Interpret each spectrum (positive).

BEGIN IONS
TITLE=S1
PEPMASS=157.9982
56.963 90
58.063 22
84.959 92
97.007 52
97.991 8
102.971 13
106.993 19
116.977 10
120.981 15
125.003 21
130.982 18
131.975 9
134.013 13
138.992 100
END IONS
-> Probably not a sample metabolite as such: calcium adduct ion, CaC4H5N3Na+. Retention time: 3.5 min.

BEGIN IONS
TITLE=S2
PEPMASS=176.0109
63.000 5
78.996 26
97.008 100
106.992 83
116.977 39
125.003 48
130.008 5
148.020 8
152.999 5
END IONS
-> Tentative formulas, best first: C4H6N3O3S+ (68% of fragment height). Top candidate: [M+H]+ of C4H5N3O3S. Retention time: 3.6 min.

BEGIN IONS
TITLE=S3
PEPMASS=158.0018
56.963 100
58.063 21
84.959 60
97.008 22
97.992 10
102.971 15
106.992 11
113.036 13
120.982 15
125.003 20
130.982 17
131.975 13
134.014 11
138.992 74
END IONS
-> Probably not a sample metabolite as such: calcium adduct ion, CaC6H7ONa+. A better scan would help confirm this. Retention time: 3.7 min.

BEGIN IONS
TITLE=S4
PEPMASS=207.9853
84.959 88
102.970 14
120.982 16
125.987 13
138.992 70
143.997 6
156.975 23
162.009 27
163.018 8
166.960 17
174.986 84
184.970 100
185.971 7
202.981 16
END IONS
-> Reads as inorganic or metal-containing ion. Retention time: 4.1 min.

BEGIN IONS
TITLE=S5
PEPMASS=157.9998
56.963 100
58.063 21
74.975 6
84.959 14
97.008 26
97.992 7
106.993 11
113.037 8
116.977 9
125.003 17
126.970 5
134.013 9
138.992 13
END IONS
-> Probably not a sample metabolite as such: calcium adduct ion, CaC4H5N3Na+. Retention time: 4.6 min.

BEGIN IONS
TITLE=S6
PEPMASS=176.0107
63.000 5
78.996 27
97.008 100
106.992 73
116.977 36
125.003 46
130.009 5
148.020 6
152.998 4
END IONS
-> Tentative formulas, best first: C4H6N3O3S+ (78% of fragment height). Top candidate: [M+H]+ of C4H5N3O3S. Retention time: 4.6 min.

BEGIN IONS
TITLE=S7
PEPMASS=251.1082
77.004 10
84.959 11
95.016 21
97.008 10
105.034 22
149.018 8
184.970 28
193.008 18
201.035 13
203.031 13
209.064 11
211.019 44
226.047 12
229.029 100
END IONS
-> Reads as metal adduct ion. Retention time: 5.9 min.

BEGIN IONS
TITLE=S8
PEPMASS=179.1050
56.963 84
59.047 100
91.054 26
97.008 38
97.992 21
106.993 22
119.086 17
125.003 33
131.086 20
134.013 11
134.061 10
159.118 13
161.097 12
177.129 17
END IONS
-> Ion C11H15O2+, likely [M+H]+ of C11H14O2; structure open. Some main peaks are unassigned, so the spectrum may be mixed. Retention time: 5.9 min.

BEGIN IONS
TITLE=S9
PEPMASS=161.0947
84.959 39
91.054 11 C7H7+ (C4H6O lost)
97.028 11
102.970 6
105.071 20 C8H9+ (C3H4O lost)
106.034 11
118.041 12
120.981 12
122.019 5
131.086 7 C10H11+ (CH2O lost)
133.066 100 C9H9O+ (C2H4 lost)
134.069 12
138.992 49
161.097 16 precursor
END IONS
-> Ion formula probably C11H13O+. Retention time: 6.0 min.

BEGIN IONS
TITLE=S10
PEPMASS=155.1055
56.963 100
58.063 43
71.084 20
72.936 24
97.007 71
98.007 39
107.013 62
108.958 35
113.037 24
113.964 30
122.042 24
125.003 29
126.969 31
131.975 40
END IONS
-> Ion formula probably C9H15O2+. A better scan would help confirm this. Some main peaks are unassigned, so the spectrum may be mixed. Retention time: 6.6 min.

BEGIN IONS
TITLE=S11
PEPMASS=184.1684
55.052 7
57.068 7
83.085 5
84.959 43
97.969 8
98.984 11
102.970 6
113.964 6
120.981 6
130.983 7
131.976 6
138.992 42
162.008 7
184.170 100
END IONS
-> Ion formula probably C11H22NO+. Retention time: 6.7 min.

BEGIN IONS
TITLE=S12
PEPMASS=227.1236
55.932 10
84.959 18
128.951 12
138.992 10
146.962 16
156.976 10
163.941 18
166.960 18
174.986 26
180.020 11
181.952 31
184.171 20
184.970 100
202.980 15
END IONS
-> Ion formula probably C10H20NaO4+. Some main peaks are unassigned, so the spectrum may be mixed. Retention time: 6.8 min.

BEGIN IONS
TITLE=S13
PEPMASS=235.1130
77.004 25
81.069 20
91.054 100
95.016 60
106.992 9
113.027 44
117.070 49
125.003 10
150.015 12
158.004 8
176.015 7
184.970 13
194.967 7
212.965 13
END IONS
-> Ion formula probably C14H19OS+. Some main peaks are unassigned, so the spectrum may be mixed. Retention time: 6.8 min.

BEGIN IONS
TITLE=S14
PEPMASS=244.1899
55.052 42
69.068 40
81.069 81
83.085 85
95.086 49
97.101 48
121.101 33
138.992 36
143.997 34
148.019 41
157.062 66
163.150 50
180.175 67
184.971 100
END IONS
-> Ion C13H26NO3+, likely [M+H]+ of C13H25NO3; structure open. Some main peaks are unassigned, so the spectrum may be mixed. Retention time: 6.9 min.

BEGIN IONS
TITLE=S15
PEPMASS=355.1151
146.969 9
164.980 23
168.992 17
176.980 40
182.991 64
194.991 100
196.987 6
201.003 7
270.920 9
288.928 18
306.939 11
330.114 7
337.104 16 C18H18NaO5+ (H2O lost)
355.115 82 precursor
END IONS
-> Ion formula probably C18H20NaO6+. Retention time: 6.9 min.

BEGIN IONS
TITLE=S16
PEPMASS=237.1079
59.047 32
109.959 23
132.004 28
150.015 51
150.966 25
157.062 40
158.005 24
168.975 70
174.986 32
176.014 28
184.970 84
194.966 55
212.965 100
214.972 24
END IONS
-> Unknown. Retention time: 7.0 min.

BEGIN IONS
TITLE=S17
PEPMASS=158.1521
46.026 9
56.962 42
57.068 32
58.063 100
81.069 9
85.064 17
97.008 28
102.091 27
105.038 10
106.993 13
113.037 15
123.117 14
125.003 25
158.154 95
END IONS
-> Ion formula probably C9H20NO+. A better scan would help confirm this. Some main peaks are unassigned, so the spectrum may be mixed. Retention time: 7.3 min.

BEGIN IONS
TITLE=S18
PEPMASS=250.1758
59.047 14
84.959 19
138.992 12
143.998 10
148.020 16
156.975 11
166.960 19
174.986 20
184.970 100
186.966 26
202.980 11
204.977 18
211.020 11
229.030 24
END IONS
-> The ion is C13H25NNaO2+. Another ion of the same compound would help confirm this. Some main peaks are unassigned, so the spectrum may be mixed. Retention time: 7.4 min.

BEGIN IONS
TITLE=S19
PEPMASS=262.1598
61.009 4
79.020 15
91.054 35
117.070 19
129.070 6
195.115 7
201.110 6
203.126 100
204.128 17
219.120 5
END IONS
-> By mass alone: 129.070 C10H9+, 117.070 C9H9+, 91.054 C7H7+. Commonly read as 91.054 (benzyl or tropylium), though other structures fit. Retention time: 7.5 min.

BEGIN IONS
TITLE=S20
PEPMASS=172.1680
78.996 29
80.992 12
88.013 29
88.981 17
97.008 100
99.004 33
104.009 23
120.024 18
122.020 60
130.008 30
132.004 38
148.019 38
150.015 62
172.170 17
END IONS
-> Ion formula probably C10H22NO+. Some main peaks are unassigned, so the spectrum may be mixed. Retention time: 7.6 min.

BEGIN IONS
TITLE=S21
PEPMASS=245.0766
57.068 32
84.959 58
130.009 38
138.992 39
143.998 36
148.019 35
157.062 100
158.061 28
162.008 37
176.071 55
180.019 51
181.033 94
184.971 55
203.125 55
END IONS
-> Ion formula probably C12H14NaO4+. A better scan would help confirm this. Some main peaks are unassigned, so the spectrum may be mixed. Retention time: 7.6 min.

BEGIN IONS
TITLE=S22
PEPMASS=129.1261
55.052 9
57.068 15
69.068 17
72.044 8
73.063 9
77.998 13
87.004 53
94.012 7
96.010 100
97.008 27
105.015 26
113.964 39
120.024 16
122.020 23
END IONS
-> Ion formula probably C8H17O+. Another ion of the same compound would help confirm this. Some main peaks are unassigned, so the spectrum may be mixed. Retention time: 7.8 min.

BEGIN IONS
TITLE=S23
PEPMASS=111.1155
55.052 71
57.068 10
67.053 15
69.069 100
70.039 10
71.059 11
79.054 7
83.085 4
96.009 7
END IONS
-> Precursor loses C3H6 to 69.069. By mass alone: 69.069 C5H9+. Retention time: 7.9 min.

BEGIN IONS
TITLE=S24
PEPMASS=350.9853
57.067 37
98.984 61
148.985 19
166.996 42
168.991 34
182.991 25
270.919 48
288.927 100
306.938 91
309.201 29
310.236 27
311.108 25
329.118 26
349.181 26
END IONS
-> Not annotated. Retention time: 8.0 min.

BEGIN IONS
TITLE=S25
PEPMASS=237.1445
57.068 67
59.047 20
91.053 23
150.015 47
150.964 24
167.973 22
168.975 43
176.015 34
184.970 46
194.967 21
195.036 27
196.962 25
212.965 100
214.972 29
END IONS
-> Unassigned. Retention time: 8.1 min.

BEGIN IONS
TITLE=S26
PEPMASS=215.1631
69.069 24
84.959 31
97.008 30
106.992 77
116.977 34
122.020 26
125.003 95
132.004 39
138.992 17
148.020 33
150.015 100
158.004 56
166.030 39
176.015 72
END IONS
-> Ion formula probably C12H23O3+. The call may need more than this one scan. Some main peaks are unassigned, so the spectrum may be mixed. Retention time: 8.1 min.

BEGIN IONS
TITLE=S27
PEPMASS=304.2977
58.063 25
91.054 100 C7H7+
92.057 9
212.238 63 C14H30N+ (C7H8 lost)
213.241 12
220.935 4
256.956 7
265.140 5
279.139 6
304.299 49 precursor
END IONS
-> The ion is C21H38N+. Class: Benzene and substituted derivatives. A better scan would help confirm this. Retention time: 8.2 min.

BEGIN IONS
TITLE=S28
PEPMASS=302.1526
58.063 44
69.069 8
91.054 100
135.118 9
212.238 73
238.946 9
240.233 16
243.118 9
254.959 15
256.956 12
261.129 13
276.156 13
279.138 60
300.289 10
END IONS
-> By mass alone: 135.118 C10H15+. Retention time: 8.3 min.

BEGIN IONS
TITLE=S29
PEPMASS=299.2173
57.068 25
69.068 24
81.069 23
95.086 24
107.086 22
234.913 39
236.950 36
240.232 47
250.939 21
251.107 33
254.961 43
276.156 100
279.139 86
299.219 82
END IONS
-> By mass alone: 107.086 C8H11+, 95.086 C7H11+. Retention time: 8.3 min.

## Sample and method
Species: Taonia atomaria
Mass spectrometer: LCMS-qTOF
Preparation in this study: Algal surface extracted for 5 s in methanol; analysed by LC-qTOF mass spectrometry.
Run details: extract: methanol, 5 s surface dip; material: algal surface extract
Dataset: Taonia atomaria EMPREINTES project
Accession: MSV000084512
